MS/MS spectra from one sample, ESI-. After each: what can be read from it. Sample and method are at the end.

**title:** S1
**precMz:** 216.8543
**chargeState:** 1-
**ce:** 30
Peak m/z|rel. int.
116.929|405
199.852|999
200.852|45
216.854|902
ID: Likely inorganic or metal-containing ion. Confidence 0.80. Eluted at 287 s.

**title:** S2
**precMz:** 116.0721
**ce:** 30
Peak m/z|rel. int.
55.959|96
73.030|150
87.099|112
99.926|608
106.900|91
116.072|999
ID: Ion C5H10NO2-, likely [M-H]- of C5H11NO2; structure open. Eluted at 287 s.

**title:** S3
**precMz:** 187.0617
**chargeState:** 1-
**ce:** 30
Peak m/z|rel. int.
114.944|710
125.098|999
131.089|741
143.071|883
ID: Ion C8H11O5-, likely [M-H]- of C8H12O5; structure open. Some main peaks are unassigned, so the spectrum may be mixed. Eluted at 287 s.

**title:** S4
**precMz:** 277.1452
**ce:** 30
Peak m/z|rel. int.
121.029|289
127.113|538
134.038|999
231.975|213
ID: Ion C16H21O4-, likely [M-H]- of C16H22O4; structure open. Class: Benzene and substituted derivatives. Confidence 0.97. Eluted at 287 s.
Possible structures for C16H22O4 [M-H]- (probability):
MEHP, CCCCC(CC)COC(=O)c1ccccc1C(=O)O: 0.30
Octyl hydrogen phthalate, CCCCCCCCOC(=O)c1ccccc1C(=O)O: 0.11
other: 0.59
Fragment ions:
121.029: C7H5O2-
127.113: C8H15O-
134.038: C8H6O2-•

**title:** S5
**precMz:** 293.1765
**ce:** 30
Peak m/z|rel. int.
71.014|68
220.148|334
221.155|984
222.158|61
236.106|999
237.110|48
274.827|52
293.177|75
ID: [M-H]- of C17H26O4; a weak lead is CC(C)(C)C1=CC(O)(CCC(=O)O)C=C(C(C)(C)C)C1=O or something close to it. Class: Prenol lipids. Confidence 0.51. Eluted at 288 s.
Possible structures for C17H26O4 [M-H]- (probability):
CC(C)(C)C1=CC(O)(CCC(=O)O)C=C(C(C)(C)C)C1=O: 0.34
2-(3,5-ditert-butyl-4-hydroxyphenoxy)propanoic acid, CC(Oc1cc(C(C)(C)C)c(O)c(C(C)(C)C)c1)C(=O)O: 0.10
other: 0.56
Fragment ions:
71.014: C3H3O2-
220.148: C14H20O2-•
221.155: C14H21O2-
236.106: C13H16O4-•
293.177: C17H25O4- (precursor)

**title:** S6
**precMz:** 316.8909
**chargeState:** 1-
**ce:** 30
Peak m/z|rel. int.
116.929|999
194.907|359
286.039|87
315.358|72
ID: Likely inorganic or metal-containing ion. Confidence 0.65. Eluted at 288 s.

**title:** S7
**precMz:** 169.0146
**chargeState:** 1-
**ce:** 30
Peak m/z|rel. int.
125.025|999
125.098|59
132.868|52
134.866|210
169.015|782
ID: [M-H]- of C7H6O5; best candidate, uncertain: Gallic acid, O=C(O)c1cc(O)c(O)c(O)c1. Confidence 0.51. Eluted at 288 s.
Possible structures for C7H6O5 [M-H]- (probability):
Gallic acid, O=C(O)c1cc(O)c(O)c(O)c1: 0.51
Phloroglucinol carboxylic acid, O=C(O)c1c(O)cc(O)cc1O: 0.08
other: 0.41
Fragment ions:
125.025: C6H5O3-
169.015: C7H5O5- (precursor)

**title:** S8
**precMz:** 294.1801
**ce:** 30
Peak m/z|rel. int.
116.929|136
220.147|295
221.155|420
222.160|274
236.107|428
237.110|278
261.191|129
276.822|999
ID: Composition C17H25O4-; not identified further. What was isolated is the M+1 isotope of that ion. The spectrum may be mixed. Eluted at 288 s.

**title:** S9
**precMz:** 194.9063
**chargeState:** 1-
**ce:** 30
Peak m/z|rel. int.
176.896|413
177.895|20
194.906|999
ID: Likely inorganic or metal-containing ion. Confidence 0.80. Eluted at 288 s.

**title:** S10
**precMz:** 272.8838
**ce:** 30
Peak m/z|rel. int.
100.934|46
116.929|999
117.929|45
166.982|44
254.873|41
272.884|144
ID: Likely inorganic or metal-containing ion. Confidence 0.80. Eluted at 289 s.

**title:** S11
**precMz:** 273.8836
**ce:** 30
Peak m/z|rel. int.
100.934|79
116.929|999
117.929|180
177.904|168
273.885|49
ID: Likely inorganic or metal-containing ion. Confidence 0.80. Eluted at 289 s.

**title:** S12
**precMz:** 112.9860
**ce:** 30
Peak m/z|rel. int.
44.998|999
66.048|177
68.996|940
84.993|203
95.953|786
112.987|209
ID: Composition C2F3O2-; not identified further. Eluted at 290 s.

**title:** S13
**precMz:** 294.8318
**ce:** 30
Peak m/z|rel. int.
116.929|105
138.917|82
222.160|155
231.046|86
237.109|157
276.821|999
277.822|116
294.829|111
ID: Likely inorganic or metal-containing ion. Confidence 0.80. Eluted at 290 s.

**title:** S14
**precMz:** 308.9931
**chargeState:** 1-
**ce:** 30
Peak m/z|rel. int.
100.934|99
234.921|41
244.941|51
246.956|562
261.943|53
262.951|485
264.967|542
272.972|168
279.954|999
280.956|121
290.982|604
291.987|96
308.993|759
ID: Likely inorganic or metal-containing ion. Confidence 0.80. Eluted at 290 s.

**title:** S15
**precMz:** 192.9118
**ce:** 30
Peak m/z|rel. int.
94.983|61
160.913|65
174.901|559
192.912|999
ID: Likely inorganic or metal-containing ion. A better scan would help confirm this. Confidence 0.78. Eluted at 290 s.

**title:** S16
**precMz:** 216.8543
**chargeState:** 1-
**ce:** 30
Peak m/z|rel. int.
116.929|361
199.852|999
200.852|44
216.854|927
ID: Likely inorganic or metal-containing ion. Confidence 0.80. Eluted at 291 s.

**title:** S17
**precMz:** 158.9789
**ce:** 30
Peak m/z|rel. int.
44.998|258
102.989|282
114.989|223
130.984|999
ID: Reads as magnesium adduct ion (MgC3H3O6-). Confidence 0.86. Eluted at 291 s.

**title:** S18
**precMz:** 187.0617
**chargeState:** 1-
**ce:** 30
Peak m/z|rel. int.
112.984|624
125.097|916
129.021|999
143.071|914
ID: Ion formula probably C8H11O5-. Confidence 0.60. Eluted at 291 s.
Fragment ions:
129.021: C5H5O4-
143.071: C7H11O3-

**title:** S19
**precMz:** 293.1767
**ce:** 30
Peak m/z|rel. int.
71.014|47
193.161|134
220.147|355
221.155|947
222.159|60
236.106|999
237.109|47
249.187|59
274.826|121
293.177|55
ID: [M-H]- of C17H26O4; a weak lead is CC(C)(C)C1=CC(O)(CCC(=O)O)C=C(C(C)(C)C)C1=O or something close to it. Confidence 0.51. Eluted at 292 s.
Possible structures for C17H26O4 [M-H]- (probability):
CC(C)(C)C1=CC(O)(CCC(=O)O)C=C(C(C)(C)C)C1=O: 0.34
2-(3,5-ditert-butyl-4-hydroxyphenoxy)propanoic acid, CC(Oc1cc(C(C)(C)C)c(O)c(C(C)(C)C)c1)C(=O)O: 0.10
other: 0.56
Fragment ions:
71.014: C3H3O2-
193.161: C13H21O-
220.147: C14H20O2-•
221.155: C14H21O2-
236.106: C13H16O4-•
249.187: C16H25O2-
293.177: C17H25O4- (precursor)

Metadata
MS platform: Thermo Orbitrap Exploris 120
Sample metadata: material: sterilized milk culture; treatment: thermophilic isolate inoculated, 55 C for 48 hours; group: thermophile; strain: isolate GR1; method: negative ion mode; chromatography: Reversed phase; ACQUITY UPLC HSS T3 (150 x 2.1mm,1.8um)
Project: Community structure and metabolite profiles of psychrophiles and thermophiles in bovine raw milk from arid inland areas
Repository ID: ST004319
